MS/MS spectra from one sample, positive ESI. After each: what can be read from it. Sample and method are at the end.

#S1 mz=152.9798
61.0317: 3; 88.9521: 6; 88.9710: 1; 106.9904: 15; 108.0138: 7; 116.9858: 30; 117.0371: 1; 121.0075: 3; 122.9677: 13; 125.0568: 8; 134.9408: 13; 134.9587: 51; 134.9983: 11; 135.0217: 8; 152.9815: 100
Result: Likely inorganic or metal-containing ion. Eluted at 1.6 min.

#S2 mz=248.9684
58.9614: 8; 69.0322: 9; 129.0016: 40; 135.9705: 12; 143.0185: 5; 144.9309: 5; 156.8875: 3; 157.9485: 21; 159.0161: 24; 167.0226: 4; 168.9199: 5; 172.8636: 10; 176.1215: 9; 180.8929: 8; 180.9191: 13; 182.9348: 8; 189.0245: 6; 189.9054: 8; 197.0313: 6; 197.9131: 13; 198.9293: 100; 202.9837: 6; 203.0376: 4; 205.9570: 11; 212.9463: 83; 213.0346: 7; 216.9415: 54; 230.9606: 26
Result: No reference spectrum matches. Formula: undetermined. Mass differences fit CH4O to 216.9415, 2 H2O to 212.9463. Eluted at 1.7 min.

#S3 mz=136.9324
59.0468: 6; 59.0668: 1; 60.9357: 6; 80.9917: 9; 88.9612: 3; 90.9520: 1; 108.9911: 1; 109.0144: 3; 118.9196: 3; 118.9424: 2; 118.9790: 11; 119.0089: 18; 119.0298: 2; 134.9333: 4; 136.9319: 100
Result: Likely inorganic or metal-containing ion. A better scan would help confirm this. Eluted at 1.5 min.

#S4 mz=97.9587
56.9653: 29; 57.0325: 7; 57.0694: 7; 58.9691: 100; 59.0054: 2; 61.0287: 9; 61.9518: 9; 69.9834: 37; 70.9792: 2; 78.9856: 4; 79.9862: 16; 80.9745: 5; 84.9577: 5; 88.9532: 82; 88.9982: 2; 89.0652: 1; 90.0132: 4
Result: Likely inorganic or metal-containing ion. Eluted at 1.7 min.

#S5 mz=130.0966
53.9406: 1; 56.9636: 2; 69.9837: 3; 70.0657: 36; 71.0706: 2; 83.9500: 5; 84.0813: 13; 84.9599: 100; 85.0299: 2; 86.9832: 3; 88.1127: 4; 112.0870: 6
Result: Fragment formulas: 112.0870 C5H10N3+, 70.0657 C4H8N+. Tentative composition C5H12N3O+. Much of the strong signal is not assigned to this ion. Eluted at 1.7 min.

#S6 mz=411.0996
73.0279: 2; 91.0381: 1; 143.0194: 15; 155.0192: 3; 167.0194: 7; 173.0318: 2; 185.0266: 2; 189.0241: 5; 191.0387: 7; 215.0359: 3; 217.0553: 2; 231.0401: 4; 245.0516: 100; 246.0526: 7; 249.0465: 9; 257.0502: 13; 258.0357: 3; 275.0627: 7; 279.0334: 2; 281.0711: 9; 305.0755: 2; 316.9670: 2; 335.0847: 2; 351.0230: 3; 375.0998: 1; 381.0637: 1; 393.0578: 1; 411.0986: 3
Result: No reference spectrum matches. Formula candidates: C16H19N4O7S+, score 0.12. Eluted at 1.4 min.

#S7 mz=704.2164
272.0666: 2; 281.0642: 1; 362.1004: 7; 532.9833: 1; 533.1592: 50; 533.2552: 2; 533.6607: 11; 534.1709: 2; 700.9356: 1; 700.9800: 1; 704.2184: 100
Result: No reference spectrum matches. Formula candidates: C31H39NNaO16+, score 0.13. Eluted at 1.4 min.

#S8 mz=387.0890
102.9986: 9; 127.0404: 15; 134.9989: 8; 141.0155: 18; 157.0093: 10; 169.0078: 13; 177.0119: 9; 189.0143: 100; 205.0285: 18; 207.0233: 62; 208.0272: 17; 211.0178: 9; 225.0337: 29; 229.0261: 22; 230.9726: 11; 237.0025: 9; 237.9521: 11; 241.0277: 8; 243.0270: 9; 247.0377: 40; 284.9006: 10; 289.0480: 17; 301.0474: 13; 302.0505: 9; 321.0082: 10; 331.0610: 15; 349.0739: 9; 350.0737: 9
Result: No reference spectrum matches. Formula candidates: C18H20NaO6S+, score 0.15. Mass differences fit C6H10O5 to 225.0337, C6H12O6 to 207.0233. Eluted at 1.6 min.

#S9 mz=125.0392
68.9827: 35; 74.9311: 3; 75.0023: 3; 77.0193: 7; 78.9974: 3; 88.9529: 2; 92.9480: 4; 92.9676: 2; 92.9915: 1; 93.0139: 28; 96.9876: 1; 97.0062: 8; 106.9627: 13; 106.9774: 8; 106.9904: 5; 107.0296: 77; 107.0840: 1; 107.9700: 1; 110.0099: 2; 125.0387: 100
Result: Probably not a sample metabolite as such: aluminium adduct ion, AlC2H10O4+. Eluted at 1.6 min.

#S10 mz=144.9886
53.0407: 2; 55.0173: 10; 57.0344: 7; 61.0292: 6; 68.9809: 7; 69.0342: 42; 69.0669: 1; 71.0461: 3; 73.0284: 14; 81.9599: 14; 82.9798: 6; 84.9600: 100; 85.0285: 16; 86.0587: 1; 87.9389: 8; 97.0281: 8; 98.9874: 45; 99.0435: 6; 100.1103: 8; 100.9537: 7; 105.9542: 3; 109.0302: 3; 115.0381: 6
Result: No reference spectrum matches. Formula: undetermined. Eluted at 1.7 min.

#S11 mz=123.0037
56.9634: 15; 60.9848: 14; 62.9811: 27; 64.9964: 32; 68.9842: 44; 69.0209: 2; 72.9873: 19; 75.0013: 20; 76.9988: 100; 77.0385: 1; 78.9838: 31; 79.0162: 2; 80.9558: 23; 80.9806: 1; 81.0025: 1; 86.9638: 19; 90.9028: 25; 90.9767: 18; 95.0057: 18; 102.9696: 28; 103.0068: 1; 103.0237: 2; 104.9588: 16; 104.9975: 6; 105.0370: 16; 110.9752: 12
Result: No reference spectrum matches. Formula: undetermined. Mass differences fit CH4O to 90.9767, C3H6 to 80.9558, CH2O2 to 76.9988, C2H4O2 to 62.9811. Eluted at 1.6 min.

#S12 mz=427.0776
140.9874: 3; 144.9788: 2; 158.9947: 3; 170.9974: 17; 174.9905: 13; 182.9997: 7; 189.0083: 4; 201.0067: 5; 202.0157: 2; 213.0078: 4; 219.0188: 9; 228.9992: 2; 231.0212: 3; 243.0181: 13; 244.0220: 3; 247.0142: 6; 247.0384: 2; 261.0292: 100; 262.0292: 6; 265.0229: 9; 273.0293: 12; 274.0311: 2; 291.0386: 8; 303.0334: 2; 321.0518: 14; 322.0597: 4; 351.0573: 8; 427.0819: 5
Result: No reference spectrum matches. Formula candidates: C16H21NaO10P+, score 0.12. Eluted at 1.4 min.

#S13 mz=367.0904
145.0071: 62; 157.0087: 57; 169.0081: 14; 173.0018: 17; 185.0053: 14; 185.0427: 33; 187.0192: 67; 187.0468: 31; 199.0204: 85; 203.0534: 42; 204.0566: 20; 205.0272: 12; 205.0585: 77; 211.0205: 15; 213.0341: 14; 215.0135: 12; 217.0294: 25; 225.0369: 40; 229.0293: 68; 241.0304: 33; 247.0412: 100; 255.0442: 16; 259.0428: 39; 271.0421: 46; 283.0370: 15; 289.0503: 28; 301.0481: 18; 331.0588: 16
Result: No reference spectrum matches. Formula candidates: C15H19N4O3S2+, score 0.19. Eluted at 1.4 min.

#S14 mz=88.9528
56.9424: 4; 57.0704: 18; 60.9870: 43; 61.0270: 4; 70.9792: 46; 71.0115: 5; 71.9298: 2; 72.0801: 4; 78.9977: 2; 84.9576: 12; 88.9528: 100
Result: Likely inorganic or metal-containing ion. Eluted at 1.6 min.

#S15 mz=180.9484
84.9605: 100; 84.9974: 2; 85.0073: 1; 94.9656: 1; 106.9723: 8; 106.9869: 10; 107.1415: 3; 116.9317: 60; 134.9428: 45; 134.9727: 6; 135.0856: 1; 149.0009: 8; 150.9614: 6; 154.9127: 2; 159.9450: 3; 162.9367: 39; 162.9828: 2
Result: Likely inorganic or metal-containing ion. Eluted at 1.6 min.

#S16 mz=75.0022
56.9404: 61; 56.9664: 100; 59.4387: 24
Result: Likely inorganic or metal-containing ion. A better scan would help confirm this. Eluted at 1.7 min.

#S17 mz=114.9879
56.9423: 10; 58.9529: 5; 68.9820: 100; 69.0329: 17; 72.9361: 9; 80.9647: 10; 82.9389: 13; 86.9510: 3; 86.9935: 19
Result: Likely inorganic or metal-containing ion. A better scan would help confirm this. Eluted at 1.6 min.

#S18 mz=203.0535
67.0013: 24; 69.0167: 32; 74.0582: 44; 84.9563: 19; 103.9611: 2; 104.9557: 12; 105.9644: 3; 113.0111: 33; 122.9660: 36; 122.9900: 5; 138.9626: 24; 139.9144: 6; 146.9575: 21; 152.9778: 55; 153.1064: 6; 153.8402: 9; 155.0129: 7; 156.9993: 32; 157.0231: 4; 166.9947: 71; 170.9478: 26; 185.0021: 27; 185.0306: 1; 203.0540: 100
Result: Likely inorganic or metal-containing ion. A better scan would help confirm this. Eluted at 1.7 min.

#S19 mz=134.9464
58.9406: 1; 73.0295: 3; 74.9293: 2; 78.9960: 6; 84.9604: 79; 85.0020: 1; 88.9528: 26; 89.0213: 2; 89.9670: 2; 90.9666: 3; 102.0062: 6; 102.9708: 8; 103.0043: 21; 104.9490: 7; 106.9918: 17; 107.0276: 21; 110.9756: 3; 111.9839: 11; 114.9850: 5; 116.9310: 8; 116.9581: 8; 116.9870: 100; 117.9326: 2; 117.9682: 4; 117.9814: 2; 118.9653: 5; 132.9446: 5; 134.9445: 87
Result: Likely inorganic or metal-containing ion. Eluted at 1.6 min.

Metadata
Mass spectrometer: 6545 Q-TOF LC/MS
Run type: blank
Study: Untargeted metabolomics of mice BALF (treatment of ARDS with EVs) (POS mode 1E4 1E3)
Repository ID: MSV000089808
